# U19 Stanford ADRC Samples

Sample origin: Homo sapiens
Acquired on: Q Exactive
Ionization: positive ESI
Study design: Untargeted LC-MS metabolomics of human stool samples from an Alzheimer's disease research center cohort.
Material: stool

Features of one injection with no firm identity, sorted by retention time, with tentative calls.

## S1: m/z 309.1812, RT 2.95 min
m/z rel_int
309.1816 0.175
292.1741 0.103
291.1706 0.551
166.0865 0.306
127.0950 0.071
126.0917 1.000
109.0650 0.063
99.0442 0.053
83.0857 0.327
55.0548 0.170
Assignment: Likely formula C16H24N2O4 ([M+H]+, ion C16H25N2O4+). A better scan would help confirm this.
Peak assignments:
- 55.0548 C4H7+
- 83.0857 C6H11+
- 99.0442 C5H7O2+
- 109.0650 C7H9O+
- 126.0917 C7H12NO+
- 166.0865 C9H12NO2+
- 291.1706 C16H23N2O3+
- 309.1816 precursor

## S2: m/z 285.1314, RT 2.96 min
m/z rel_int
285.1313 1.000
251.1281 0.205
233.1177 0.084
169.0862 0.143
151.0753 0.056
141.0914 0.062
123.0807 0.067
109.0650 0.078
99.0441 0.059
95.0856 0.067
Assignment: Ion formula C12H22NaO6+; adduct and structure open. Another ion of the same compound would help confirm this.
Peak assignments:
- 95.0856 C7H11+
- 99.0441 C5H7O2+
- 109.0650 C7H9O+
- 123.0807 C8H11O+
- 141.0914 C8H13O2+
- 151.0753 C9H11O2+
- 169.0862 C9H13O3+
- 285.1313 precursor

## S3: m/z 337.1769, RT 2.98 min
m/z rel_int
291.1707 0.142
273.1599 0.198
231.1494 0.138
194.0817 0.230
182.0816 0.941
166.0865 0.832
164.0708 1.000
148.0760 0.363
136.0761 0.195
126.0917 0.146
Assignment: Likely formula C17H24N2O5 ([M+H]+, ion C17H25N2O5+).
Peak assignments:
- 126.0917 C7H12NO+
- 136.0761 C8H10NO+
- 148.0760 C9H10NO+
- 164.0708 C9H10NO2+
- 166.0865 C9H12NO2+
- 182.0816 C9H12NO3+
- 194.0817 C10H12NO3+
- 231.1494 C14H19N2O+
- 273.1599 C16H21N2O2+
- 291.1707 C16H23N2O3+

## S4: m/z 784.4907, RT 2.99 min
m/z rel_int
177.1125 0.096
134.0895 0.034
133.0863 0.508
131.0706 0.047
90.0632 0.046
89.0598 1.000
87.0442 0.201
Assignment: Likely HO-PEG17-OH, OCCOCCOCCOCCOCCOCCOCCOCCOCCOCCOCCOCCOCCOCCOCCOCCOCCO (C34H70O18, [M+NH4]+). Class: Organooxygen compounds.
Peak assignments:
- 87.0442 C4H7O2+
- 89.0598 C4H9O2+ from *CCOCCO
- 131.0706 C6H11O3+
- 133.0863 C6H13O3+ from *CCOCCOCCO
- 177.1125 C8H17O4+ from *CCOCCOCCOCCO
Possible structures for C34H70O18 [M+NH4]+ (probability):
- HO-PEG17-OH, OCCOCCOCCOCCOCCOCCOCCOCCOCCOCCOCCOCCOCCOCCOCCOCCOCCO, p=87%
- other, p=13%

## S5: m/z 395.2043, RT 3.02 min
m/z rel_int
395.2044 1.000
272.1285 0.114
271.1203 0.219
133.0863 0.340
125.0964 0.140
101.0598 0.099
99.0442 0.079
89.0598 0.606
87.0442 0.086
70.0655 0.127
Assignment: Small ions: 133.0863 C6H13O3+, 125.0964 C8H13O+, 101.0598 C5H9O2+, 99.0442 C5H7O2+, 89.0598 C4H9O2+, 87.0442 C4H7O2+, 70.0655 C4H8N+. No formula scored well. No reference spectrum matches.

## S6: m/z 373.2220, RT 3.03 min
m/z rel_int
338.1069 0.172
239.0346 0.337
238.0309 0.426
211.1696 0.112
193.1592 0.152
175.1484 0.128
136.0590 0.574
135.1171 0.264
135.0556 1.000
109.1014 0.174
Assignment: Ion formula probably C19H33O7+.

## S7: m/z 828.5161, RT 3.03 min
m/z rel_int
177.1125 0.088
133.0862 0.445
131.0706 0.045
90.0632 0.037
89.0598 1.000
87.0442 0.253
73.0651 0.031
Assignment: Likely OCCOCCOCCOCCOCCOCCOCCOCCOCCOCCOCCOCCOCCOCCOCCOCCOCCOCCO (C36H74O19, [M+NH4]+). Class: Organooxygen compounds.
Peak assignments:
- 87.0442 C4H7O2+
- 89.0598 C4H9O2+ from *CCOCCO
- 131.0706 C6H11O3+
- 133.0862 C6H13O3+ from *CCOCCOCCO
- 177.1125 C8H17O4+ from *CCOCCOCCOCCO
Possible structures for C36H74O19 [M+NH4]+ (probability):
- OCCOCCOCCOCCOCCOCCOCCOCCOCCOCCOCCOCCOCCOCCOCCOCCOCCOCCO, p=70%
- other, p=30%

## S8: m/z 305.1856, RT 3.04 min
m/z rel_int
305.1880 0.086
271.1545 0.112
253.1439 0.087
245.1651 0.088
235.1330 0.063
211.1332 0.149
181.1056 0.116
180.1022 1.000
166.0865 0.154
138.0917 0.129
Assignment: Ion formula C17H25N2O3+; adduct and structure open. A better scan would help confirm this.
Peak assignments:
- 138.0917 C8H12NO+
- 166.0865 C9H12NO2+
- 180.1022 C10H14NO2+
- 211.1332 C12H19O3+
- 235.1330 C14H19O3+
- 245.1651 C15H21N2O+
- 305.1880 precursor

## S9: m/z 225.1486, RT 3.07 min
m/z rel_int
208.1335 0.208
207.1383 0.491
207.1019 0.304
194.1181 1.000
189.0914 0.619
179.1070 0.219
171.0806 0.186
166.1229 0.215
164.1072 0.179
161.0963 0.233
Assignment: Likely formula C13H20O3 ([M+H]+, ion C13H21O3+).

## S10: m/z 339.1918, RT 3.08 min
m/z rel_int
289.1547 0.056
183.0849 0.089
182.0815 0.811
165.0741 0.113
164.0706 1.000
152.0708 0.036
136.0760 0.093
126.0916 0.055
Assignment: Ion formula probably C17H27N2O5+. Another ion of the same compound would help confirm this.
Peak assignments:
- 126.0916 C7H12NO+
- 136.0760 C8H10NO+
- 164.0706 C9H10NO2+
- 182.0815 C9H12NO3+
- 289.1547 C16H21N2O3+

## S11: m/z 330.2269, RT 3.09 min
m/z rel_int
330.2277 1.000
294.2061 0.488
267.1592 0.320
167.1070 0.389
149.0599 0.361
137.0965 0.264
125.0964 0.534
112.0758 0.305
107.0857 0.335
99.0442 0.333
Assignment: Ion formula C17H32NO5+; adduct and structure open. A better scan would help confirm this.
Peak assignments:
- 99.0442 C5H7O2+
- 107.0857 C8H11+
- 125.0964 C8H13O+
- 137.0965 C9H13O+
- 149.0599 C9H9O2+
- 167.1070 C10H15O2+
- 267.1592 C15H23O4+
- 294.2061 C17H28NO3+
- 330.2277 precursor

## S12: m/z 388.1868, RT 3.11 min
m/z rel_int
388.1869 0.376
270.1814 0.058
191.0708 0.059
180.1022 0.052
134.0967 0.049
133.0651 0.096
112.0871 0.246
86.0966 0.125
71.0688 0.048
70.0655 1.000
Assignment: Formula candidates: C20H26N3O5+ (score 0.74, explains 95%). If right, neutral C20H25N3O5, [M+H]+. Assuming C20H26N3O5+: fragments: 191.0708 C11H11O3+, 180.1022 C10H14NO2+, 134.0967 C9H12N+, 133.0651 C9H9O+, 112.0871 C5H10N3+, 86.0966 C5H12N+, 70.0655 C4H8N+. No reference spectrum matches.

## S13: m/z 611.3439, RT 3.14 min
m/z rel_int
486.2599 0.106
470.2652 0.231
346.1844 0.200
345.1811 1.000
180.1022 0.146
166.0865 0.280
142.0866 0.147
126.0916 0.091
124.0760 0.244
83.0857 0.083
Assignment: Likely formula C33H46N4O7 ([M+H]+, ion C33H47N4O7+). Class: Tetrapyrroles and derivatives.
Peak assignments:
- 83.0857 C6H11+
- 124.0760 C7H10NO+
- 126.0916 C7H12NO+
- 142.0866 C7H12NO2+
- 166.0865 C9H12NO2+
- 180.1022 C10H14NO2+
- 345.1811 C19H25N2O4+
- 470.2652 C26H36N3O5+
- 486.2599 C26H36N3O6+
Possible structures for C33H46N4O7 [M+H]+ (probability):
- CCC1C(C=C2NC(Cc3[nH]c(CC4NC(=O)C(C(C)O)=C4C)c(C)c3CCC(=O)O)=C(CCC(=O)O)C2C)NC(=O)C1C, p=9%
- CCC1C(CC2=NC(Cc3[nH]c(CC4NC(=O)C(CCO)=C4C)c(C)c3CCC(=O)O)C(CCC(=O)O)=C2C)NC(=O)C1C (in silico), p=7%
- CCC1=C(C)C(Cc2[nH]c(Cc3[nH]c(CC4NC(=O)C(C)C4CCO)c(C)c3CCC(=O)O)c(CCC(=O)O)c2C)NC1=O (in silico), p=4%
- other, p=80%

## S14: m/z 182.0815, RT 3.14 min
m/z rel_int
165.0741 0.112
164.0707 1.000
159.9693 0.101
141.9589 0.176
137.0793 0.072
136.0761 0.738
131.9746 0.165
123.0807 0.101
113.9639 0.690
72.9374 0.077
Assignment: Likely formula C9H11NO3 ([M+H]+, ion C9H12NO3+).
Peak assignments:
- 123.0807 C8H11O+
- 136.0761 C8H10NO+
- 164.0707 C9H10NO2+

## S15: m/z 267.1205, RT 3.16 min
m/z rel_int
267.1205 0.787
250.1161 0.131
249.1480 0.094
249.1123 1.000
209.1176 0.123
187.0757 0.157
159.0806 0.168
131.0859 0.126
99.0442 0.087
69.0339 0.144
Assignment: Ion formula probably C12H20NaO5+.

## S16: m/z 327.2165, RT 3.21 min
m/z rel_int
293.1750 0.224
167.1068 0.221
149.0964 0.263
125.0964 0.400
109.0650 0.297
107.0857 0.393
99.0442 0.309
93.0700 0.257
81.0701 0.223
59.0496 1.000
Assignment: Small ions: 149.0964 C10H13O+, 125.0964 C8H13O+, 109.0650 C7H9O+, 107.0857 C8H11+, 99.0442 C5H7O2+, 93.0700 C7H9+, 81.0701 C6H9+, 59.0496 C3H7O+. No formula scored well. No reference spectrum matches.

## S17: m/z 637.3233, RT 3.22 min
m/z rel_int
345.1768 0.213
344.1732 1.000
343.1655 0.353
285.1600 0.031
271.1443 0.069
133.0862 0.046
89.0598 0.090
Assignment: Ion formula probably C34H45N4O8+. Another ion of the same compound would help confirm this.
Peak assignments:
- 271.1443 C16H19N2O2+
- 343.1655 C19H23N2O4+
- 344.1732 C19H24N2O4+•

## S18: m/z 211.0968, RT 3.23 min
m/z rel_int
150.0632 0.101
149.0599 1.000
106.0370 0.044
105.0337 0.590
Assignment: Tentatively 2-(2-Hydroxyethoxy)ethyl benzoate, O=C(OCCOCCO)c1ccccc1 or a related isomer (C11H14O4, [M+H]+). Class: Benzene and substituted derivatives.
Peak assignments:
- 105.0337 C7H5O+
- 149.0599 C9H9O2+
Possible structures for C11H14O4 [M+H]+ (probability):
- 2-(2-Hydroxyethoxy)ethyl benzoate, O=C(OCCOCCO)c1ccccc1, p=44%
- other, p=56%

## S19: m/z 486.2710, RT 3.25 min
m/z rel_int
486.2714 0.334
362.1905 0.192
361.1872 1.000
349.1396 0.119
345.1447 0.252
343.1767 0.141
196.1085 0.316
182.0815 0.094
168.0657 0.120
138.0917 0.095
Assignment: Small ions: 168.0657 C8H10NO3+, 138.0917 C8H12NO+. No formula scored well. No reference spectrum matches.

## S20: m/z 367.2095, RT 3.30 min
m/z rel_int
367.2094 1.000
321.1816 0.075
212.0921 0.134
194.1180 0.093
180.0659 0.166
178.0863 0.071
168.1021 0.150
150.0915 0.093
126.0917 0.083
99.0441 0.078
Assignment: Ion formula probably C18H32NaO6+. A better scan would help confirm this.

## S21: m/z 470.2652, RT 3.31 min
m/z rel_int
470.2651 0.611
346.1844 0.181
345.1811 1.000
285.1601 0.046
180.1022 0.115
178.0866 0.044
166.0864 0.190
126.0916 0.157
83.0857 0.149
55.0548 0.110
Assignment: Ion formula probably C26H36N3O5+. May be an in-source fragment.
Peak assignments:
- 55.0548 C4H7+
- 83.0857 C6H11+
- 126.0916 C7H12NO+
- 166.0864 C9H12NO2+
- 178.0866 C10H12NO2+
- 180.1022 C10H14NO2+
- 285.1601 C17H21N2O2+
- 345.1811 C19H25N2O4+
- 470.2651 precursor

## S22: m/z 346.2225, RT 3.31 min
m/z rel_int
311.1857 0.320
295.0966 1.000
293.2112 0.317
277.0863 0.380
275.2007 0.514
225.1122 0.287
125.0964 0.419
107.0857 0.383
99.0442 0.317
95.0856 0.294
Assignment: Likely formula C17H28O6 ([M+NH4]+, ion C17H32NO6+). A better scan would help confirm this.
Peak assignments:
- 95.0856 C7H11+
- 99.0442 C5H7O2+
- 107.0857 C8H11+
- 125.0964 C8H13O+
- 311.1857 C17H27O5+

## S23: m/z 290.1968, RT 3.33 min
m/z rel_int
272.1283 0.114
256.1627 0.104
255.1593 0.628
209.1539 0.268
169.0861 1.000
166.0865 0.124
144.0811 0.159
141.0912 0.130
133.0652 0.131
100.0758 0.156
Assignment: Likely formula C14H24O5 ([M+NH4]+, ion C14H28NO5+).
Peak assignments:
- 133.0652 C9H9O+
- 141.0912 C8H13O2+
- 209.1539 C13H21O2+
- 255.1593 C14H23O4+

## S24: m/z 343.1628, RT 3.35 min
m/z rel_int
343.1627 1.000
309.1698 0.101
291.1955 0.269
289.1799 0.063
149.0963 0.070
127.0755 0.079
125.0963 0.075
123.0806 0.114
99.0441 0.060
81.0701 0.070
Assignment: Ion formula probably C17H24N2NaO4+.
Peak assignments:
- 81.0701 C6H9+
- 99.0441 C5H7O2+
- 123.0806 C8H11O+
- 125.0963 C8H13O+
- 127.0755 C7H11O2+
- 149.0963 C10H13O+
- 343.1627 precursor
Possible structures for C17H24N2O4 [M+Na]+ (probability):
- COC(=O)C(Cc1ccccc1)NC(=O)C(CC(C)C)NC=O, p=19%
- other, p=81%

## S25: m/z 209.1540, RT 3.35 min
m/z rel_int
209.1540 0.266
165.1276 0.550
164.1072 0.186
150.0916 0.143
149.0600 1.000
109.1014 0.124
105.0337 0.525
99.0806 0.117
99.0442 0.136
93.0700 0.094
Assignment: Likely formula C13H20O2 ([M+H]+, ion C13H21O2+).
Peak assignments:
- 93.0700 C7H9+
- 99.0442 C5H7O2+
- 99.0806 C6H11O+
- 105.0337 C7H5O+
- 109.1014 C8H13+
- 165.1276 C11H17O+
- 209.1540 precursor

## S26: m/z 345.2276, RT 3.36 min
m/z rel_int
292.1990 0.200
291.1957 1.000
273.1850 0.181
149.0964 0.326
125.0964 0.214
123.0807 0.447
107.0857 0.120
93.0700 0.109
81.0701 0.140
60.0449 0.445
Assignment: Tentatively delta14-9-PhytoF, CCC(O)C=CC(O)C1CC(O)C(CCCCCCCC(=O)O)O1 or a related isomer (C18H32O6, [M+H]+).
Peak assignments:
- 81.0701 C6H9+
- 93.0700 C7H9+
- 107.0857 C8H11+
- 123.0807 C8H11O+
- 125.0964 C8H13O+
- 149.0964 C10H13O+
- 273.1850 C18H25O2+
- 291.1957 C18H27O3+
Possible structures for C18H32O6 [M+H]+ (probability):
- delta14-10-PhytoF, CCC(O)C=CC1OC(C(O)CCCCCCCC(=O)O)CC1O, p=6%
- FA 18:2+4O, CCC(O)C1CC(O)C(C=CC(O)CCCCCCCC(=O)O)O1, p=5%
- delta14-9-PhytoF, CCC(O)C=CC(O)C1CC(O)C(CCCCCCCC(=O)O)O1, p=4%
- other, p=85%

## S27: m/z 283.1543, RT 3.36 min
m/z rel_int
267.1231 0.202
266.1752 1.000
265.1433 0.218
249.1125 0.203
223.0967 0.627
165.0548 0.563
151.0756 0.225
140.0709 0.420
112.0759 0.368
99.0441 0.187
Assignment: Likely formula C15H22O5 ([M+H]+, ion C15H23O5+).
Peak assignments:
- 99.0441 C5H7O2+
- 151.0756 C9H11O2+
- 165.0548 C9H9O3+
- 223.0967 C12H15O4+
- 249.1125 C14H17O4+
- 265.1433 C15H21O4+
- 267.1231 C14H19O5+

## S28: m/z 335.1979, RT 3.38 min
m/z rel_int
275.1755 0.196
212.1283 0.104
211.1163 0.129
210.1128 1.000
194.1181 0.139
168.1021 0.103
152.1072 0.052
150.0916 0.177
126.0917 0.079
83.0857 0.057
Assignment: Formula candidates: C18H27N2O4+ (score 0.60, explains 87%). If right, neutral C18H26N2O4, [M+H]+. Assuming C18H27N2O4+: main product ions: 275.1755 C16H23N2O2+, 212.1283 C11H18NO3+, 210.1128 C11H16NO3+, 194.1181 C11H16NO2+, 168.1021 C9H14NO2+, 152.1072 C9H14NO+, 150.0916 C9H12NO+, 126.0917 C7H12NO+, 83.0857 C6H11+. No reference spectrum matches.

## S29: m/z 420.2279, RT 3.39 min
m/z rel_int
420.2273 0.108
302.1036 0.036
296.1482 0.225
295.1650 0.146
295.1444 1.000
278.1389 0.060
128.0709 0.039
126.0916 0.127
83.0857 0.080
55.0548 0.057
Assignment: Ion formula probably C25H30N3O3+. A better scan would help confirm this.
Peak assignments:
- 55.0548 C4H7+
- 83.0857 C6H11+
- 126.0916 C7H12NO+
- 295.1444 C18H19N2O2+
- 420.2273 precursor

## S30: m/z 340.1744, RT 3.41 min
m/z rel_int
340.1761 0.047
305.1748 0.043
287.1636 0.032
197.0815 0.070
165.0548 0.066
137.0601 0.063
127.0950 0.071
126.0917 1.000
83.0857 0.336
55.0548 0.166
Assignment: Ion formula probably C17H26NO6+.
Peak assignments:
- 55.0548 C4H7+
- 83.0857 C6H11+
- 126.0917 C7H12NO+
- 137.0601 C8H9O2+
- 165.0548 C9H9O3+
- 197.0815 C10H13O4+
- 340.1761 precursor

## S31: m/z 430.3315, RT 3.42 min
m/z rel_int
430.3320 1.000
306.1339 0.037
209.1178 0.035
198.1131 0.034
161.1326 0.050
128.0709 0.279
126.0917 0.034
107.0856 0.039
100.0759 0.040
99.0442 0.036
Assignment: Ion formula probably C27H44NO3+. A better scan would help confirm this.
Peak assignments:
- 99.0442 C5H7O2+
- 100.0759 C5H10NO+
- 107.0856 C8H11+
- 126.0917 C7H12NO+
- 128.0709 C6H10NO2+
- 161.1326 C12H17+
- 198.1131 C10H16NO3+
- 209.1178 C12H17O3+
- 430.3320 precursor

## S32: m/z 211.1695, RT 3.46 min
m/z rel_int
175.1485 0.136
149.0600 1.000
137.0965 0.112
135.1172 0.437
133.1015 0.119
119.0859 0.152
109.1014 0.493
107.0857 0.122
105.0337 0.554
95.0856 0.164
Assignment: Likely formula C13H22O2 ([M+H]+, ion C13H23O2+).

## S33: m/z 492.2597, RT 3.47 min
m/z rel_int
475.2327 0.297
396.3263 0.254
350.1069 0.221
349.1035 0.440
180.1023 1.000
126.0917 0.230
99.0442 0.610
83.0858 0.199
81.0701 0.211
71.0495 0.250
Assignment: Ion formula probably C26H38NO8+.
Peak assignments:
- 71.0495 C4H7O+
- 81.0701 C6H9+
- 83.0858 C6H11+
- 99.0442 C5H7O2+
- 180.1023 C10H14NO2+
- 475.2327 C26H35O8+

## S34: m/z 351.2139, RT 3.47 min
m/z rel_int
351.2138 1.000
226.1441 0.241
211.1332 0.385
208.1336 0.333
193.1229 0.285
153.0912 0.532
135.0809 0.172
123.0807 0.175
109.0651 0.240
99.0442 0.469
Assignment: Likely formula C18H32O5 ([M+Na]+, ion C18H32NaO5+).
Peak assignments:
- 99.0442 C5H7O2+
- 109.0651 C7H9O+
- 123.0807 C8H11O+
- 135.0809 C9H11O+
- 153.0912 C9H13O2+
- 193.1229 C12H17O2+
- 211.1332 C12H19O3+
- 351.2138 precursor
